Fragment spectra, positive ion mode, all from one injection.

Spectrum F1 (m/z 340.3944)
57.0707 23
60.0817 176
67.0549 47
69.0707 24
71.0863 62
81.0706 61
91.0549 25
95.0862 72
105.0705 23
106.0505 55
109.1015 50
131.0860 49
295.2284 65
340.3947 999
Low-mass fragments fit 109.1015 C8H13+, 106.0505 C3H8NO3+, 95.0862 C7H11+, 81.0706 C6H9+, 71.0863 C5H11+. No formula scored well. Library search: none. tR 1347 s.

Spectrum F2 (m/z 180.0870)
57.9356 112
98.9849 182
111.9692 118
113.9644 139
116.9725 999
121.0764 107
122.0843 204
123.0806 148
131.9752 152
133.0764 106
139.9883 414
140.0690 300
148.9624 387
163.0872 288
Ion C6H14NO5+, likely [M+H]+ of C6H13NO5; structure open. Some main peaks are unassigned, so the spectrum may be mixed. tR 1348 s.

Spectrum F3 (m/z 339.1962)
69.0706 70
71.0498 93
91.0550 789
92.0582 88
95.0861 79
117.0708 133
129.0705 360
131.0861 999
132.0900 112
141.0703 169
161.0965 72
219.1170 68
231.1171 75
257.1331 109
Fragment formulas: 141.0703 C11H9+, 131.0861 C10H11+, 129.0705 C10H9+, 91.0550 C7H7+. Ion C22H27O3+, likely [M+H]+ of C22H26O3; structure open. tR 1348 s.

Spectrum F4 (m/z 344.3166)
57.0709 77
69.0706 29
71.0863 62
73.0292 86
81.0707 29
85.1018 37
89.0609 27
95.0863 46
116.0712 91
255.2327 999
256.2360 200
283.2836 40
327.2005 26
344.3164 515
Ion C20H42NO3+, likely [M]+ of C20H42NO3; structure open. tR 1349 s.
Candidates for C20H42NO3 [M]+, with the chance of each: CCCCCCCCCCCCCC(=O)OCC[N+](C)(C)CCO (in silico) (0.13) | none of these (0.87)

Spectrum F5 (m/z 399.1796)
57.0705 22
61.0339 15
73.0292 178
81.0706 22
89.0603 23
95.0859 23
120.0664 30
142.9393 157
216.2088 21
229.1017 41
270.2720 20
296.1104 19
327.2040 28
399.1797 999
Low-mass fragments fit 120.0664 C4H10NO3+, 95.0859 C7H11+, 89.0603 C4H9O2+, 73.0292 C3H5O2+, 57.0705 C4H9+. No formula scored well. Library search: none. tR 1349 s.

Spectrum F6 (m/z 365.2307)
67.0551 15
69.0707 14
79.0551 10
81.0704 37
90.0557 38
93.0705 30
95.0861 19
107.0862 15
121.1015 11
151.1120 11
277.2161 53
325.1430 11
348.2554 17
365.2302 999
Fragments: 277.2161 C16H30NaO2+, 95.0861 C7H11+, 93.0705 C7H9+, 81.0704 C6H9+. Ion C19H34NaO5+, likely [M+Na]+ of C19H34O5; structure open. tR 1350 s.

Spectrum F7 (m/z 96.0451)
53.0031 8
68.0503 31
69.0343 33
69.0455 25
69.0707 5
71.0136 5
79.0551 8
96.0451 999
Mass differences fit HCN to 69.0343, CO to 68.0503. Low-mass fragments fit 68.0503 C4H6N+. No formula scored well. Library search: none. tR 1350 s.

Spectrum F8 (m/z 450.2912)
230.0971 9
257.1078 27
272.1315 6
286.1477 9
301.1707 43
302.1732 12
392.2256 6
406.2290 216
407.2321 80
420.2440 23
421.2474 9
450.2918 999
Fragments: 406.2290 C28H28N3+, 301.1707 C21H21N2+, 257.1078 C18H13N2+, 230.0971 C17H12N+. Best ion formula, uncertain: C31H36N3+. tR 1351 s.

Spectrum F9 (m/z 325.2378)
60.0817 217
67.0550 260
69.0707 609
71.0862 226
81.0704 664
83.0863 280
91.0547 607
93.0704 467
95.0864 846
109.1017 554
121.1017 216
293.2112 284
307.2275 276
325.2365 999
Mass differences fit H2O to 307.2275. Low-mass fragments fit 109.1017 C8H13+, 95.0864 C7H11+, 91.0547 C7H7+, 81.0704 C6H9+, 69.0707 C5H9+. Possible markers: 91.0547 (benzyl or tropylium). No formula scored well. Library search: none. tR 1351 s.

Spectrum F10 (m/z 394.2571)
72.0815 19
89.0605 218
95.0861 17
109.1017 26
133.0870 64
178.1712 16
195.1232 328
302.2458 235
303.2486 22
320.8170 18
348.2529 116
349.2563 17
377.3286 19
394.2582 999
Mass differences fit CH2O2 to 348.2529. Main product ions: 348.2529 C19H35NNaO3+, 195.1232 C8H19O5+, 109.1017 C8H13+. Best ion formula, uncertain: C20H37NNaO5+. tR 1351 s.

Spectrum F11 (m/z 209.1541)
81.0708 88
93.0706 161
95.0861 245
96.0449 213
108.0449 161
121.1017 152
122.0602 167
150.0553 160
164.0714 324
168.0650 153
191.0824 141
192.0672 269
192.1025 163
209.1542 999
Best ion formula, uncertain: C13H21O2+. tR 1352 s.

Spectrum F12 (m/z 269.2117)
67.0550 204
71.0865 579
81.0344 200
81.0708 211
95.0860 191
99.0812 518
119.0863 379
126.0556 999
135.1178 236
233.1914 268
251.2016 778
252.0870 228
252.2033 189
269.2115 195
Mass differences fit H2O to 251.2016, 2 H2O to 233.1914. Assigned ions: 251.2016 C16H27O2+, 119.0863 C9H11+, 99.0812 C6H11O+, 71.0865 C5H11+. The ion is C16H29O3+. tR 1352 s.

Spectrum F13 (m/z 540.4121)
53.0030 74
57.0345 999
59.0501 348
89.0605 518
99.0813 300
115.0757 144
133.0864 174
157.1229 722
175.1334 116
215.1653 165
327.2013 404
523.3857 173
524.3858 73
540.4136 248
Peaks explained: 157.1229 C9H17O2+, 133.0864 C6H13O3+, 99.0813 C6H11O+, 89.0605 C4H9O2+, 59.0501 C3H7O+, 57.0345 C3H5O+. Ion C27H58NO9+, likely [M+NH4]+ of C27H54O9; structure open. tR 1352 s.
Candidates for C27H54O9 [M+NH4]+, with the chance of each: C=CCOCC(C)OCC(C)OCC(C)OCC(C)OCC(C)OCC(C)OCC(C)OCC(C)O (in silico) (0.09) | C=CCOC(C)COC(C)COC(C)COC(C)COC(C)COC(C)COC(C)COC(C)CO (in silico) (0.06) | CCC(C)(C)C(=O)OCCCOCCCOCCCOCCCOCCCOCCCOCCCO (0.04) | none of these (0.81)

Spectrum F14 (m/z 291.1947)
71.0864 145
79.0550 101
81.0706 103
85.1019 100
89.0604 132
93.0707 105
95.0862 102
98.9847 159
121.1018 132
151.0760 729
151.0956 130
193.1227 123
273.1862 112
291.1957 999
Mass differences fit H2O to 273.1862. Low-mass fragments fit 121.1018 C9H13+, 95.0862 C7H11+, 93.0707 C7H9+, 89.0604 C4H9O2+, 81.0706 C6H9+. Possible markers: 89.0604 (polyethylene glycol unit). No formula scored well. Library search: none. tR 1353 s.

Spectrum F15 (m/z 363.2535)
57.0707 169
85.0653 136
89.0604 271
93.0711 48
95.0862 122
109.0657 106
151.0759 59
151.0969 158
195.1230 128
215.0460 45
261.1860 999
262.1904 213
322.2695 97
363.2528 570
Fragments: 261.1860 C17H25O2+, 151.0969 C6H15O4+, 85.0653 C5H9O+, 57.0707 C4H9+. Best ion formula, uncertain: C22H35O4+. tR 1353 s.

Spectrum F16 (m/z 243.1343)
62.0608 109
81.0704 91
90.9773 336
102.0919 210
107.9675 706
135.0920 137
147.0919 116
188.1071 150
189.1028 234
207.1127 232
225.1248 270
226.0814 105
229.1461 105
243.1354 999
Mass differences fit H2O to 225.1248, 2 H2O to 207.1127, 3 H2O to 189.1028. Peaks explained: 225.1248 C11H17N2O3+, 189.1028 C11H13N2O+, 135.0920 C8H11N2+, 102.0919 C5H12NO+. Best ion formula, uncertain: C11H19N2O4+. tR 1354 s.

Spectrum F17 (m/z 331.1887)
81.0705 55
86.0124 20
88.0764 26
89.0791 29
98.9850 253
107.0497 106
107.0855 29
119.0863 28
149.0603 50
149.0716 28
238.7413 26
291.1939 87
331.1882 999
Ion C18H28NaO4+, likely [M+Na]+ of C18H28O4; structure open. A better scan would help confirm this. tR 1354 s.
Candidates for C18H28O4 [M+Na]+, with the chance of each: 5-O-Methylembelin, CCCCCCCCCCCC1=C(O)C(=O)C=C(OC)C1=O (0.24) | none of these (0.76)

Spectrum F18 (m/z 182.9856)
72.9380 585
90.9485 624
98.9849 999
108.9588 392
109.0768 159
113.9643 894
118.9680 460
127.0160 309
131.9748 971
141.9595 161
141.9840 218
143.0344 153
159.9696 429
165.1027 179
Reads as inorganic or metal-containing ion. A better scan would help confirm this. tR 1354 s.

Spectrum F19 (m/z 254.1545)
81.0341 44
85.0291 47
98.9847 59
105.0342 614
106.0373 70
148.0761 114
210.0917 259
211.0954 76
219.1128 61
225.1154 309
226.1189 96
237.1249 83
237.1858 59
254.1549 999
Peaks explained: 210.0917 C14H12NO+, 148.0761 C9H10NO+, 105.0342 C7H5O+. Likely [4-(diethylamino)phenyl]-phenylmethanone, CCN(CC)c1ccc(C(=O)c2ccccc2)cc1 (C17H19NO, [M+H]+). Likely class: Benzene and substituted derivatives. tR 1355 s.
Candidates for C17H19NO [M+H]+, with the chance of each: [4-(diethylamino)phenyl]-phenylmethanone, CCN(CC)c1ccc(C(=O)c2ccccc2)cc1 (0.72) | none of these (0.28)

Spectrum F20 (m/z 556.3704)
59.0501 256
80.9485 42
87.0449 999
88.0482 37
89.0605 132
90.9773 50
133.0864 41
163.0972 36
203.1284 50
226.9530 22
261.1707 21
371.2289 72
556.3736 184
Best ion formula, uncertain: C26H54NO11+. tR 1356 s.

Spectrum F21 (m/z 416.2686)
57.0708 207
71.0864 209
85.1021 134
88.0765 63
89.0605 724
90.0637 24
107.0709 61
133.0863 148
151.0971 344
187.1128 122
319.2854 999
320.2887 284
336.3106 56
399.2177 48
Fragments: 319.2854 C18H39O4+, 151.0971 C6H15O4+, 89.0605 C4H9O2+. Tentatively 2-[2-(2-dodecoxyethoxy)ethoxy]ethyl hydrogen sulfate, CCCCCCCCCCCCOCCOCCOCCOS(=O)(=O)O or a related isomer (C18H38O7S, [M+NH4]+). Likely class: Organic sulfuric acids and derivatives. tR 1357 s.
Candidates for C18H38O7S [M+NH4]+, with the chance of each: 2-[2-(2-dodecoxyethoxy)ethoxy]ethyl hydrogen sulfate, CCCCCCCCCCCCOCCOCCOCCOS(=O)(=O)O (0.68) | none of these (0.32)

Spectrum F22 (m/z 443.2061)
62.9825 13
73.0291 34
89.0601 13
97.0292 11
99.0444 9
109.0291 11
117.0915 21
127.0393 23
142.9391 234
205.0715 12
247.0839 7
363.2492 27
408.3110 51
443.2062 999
Mass differences fit SO3 to 363.2492. Low-mass fragments fit 127.0393 C6H7O3+, 117.0915 C6H13O2+, 89.0601 C4H9O2+, 73.0291 C3H5O2+. No formula scored well. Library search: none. tR 1357 s.

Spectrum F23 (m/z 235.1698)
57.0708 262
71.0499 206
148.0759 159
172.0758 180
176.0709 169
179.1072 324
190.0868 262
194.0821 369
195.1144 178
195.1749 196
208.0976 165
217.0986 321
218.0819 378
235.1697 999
Mass differences fit C4H8 to 179.1072. Assigned ions: 179.1072 C11H15O2+, 71.0499 C4H7O+, 57.0708 C4H9+. Best ion formula, uncertain: C15H23O2+. tR 1358 s.

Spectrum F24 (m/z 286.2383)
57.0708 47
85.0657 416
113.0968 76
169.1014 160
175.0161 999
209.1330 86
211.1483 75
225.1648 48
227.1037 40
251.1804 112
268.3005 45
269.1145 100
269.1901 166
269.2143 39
Fragments: 113.0968 C7H13O+, 85.0657 C5H9O+. Best ion formula, uncertain: C16H32NO3+. Some main peaks are unassigned, so the spectrum may be mixed. tR 1359 s.

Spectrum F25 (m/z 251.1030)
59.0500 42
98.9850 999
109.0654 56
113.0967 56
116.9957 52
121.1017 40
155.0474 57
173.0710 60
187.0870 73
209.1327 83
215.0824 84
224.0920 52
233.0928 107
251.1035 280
Mass differences fit H2O to 233.0928. Peaks explained: 233.0928 C12H13N2O3+, 215.0824 C12H11N2O2+. Best ion formula, uncertain: C12H15N2O4+. Some main peaks are unassigned, so the spectrum may be mixed. tR 1360 s.

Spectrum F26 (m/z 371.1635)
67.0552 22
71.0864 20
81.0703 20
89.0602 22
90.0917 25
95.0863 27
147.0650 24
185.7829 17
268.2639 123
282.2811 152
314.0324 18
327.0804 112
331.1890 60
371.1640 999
Low-mass fragments fit 95.0863 C7H11+, 90.0917 C4H12NO+, 89.0602 C4H9O2+, 81.0703 C6H9+. No formula scored well. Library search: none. tR 1360 s.

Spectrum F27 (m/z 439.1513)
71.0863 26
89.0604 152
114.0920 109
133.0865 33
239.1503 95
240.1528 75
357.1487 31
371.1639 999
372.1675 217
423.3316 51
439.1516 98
Low-mass fragments fit 114.0920 C6H12NO+, 89.0604 C4H9O2+. Possible markers: 89.0604 (polyethylene glycol unit). No formula scored well. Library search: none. tR 1360 s.

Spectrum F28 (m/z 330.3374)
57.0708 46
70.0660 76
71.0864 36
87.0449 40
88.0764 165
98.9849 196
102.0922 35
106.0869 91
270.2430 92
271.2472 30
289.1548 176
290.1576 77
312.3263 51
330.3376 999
Main product ions: 87.0449 C4H7O2+, 71.0864 C5H11+, 57.0708 C4H9+. The ion is C20H44NO2+. tR 1361 s.

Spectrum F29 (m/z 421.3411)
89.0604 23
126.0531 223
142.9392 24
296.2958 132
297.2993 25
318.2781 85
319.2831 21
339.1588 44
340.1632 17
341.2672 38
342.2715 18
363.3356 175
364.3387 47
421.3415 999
Fragments: 363.3356 C21H44N2NaO+, 318.2781 C19H37NNaO+, 296.2958 C19H38NO+, 126.0531 C4H9NNaO2+. Tentatively pendecamaine, CCCCCCCCCCCCCCCC(=O)NCCC[N+](C)(C)CC(=O)[O-] or a related isomer (C23H46N2O3, [M+Na]+). Likely class: Carboxylic acids and derivatives. tR 1361 s.
Candidates for C23H46N2O3 [M+Na]+, with the chance of each: pendecamaine, CCCCCCCCCCCCCCCC(=O)NCCC[N+](C)(C)CC(=O)[O-] (0.64) | none of these (0.36)

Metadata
Species: Cyrtopodium glutiniferum
MS platform: Q Exactive Plus
Preparation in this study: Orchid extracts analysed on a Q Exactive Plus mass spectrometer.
Study design: Extracts of the orchid Cyrtopodium glutiniferum from the Brazilian Atlantic Forest were profiled by LC-MS for bioprospecting of potentially therapeutic compounds. Runs come from two sample groups, each with three samples injected in triplicate.
Study: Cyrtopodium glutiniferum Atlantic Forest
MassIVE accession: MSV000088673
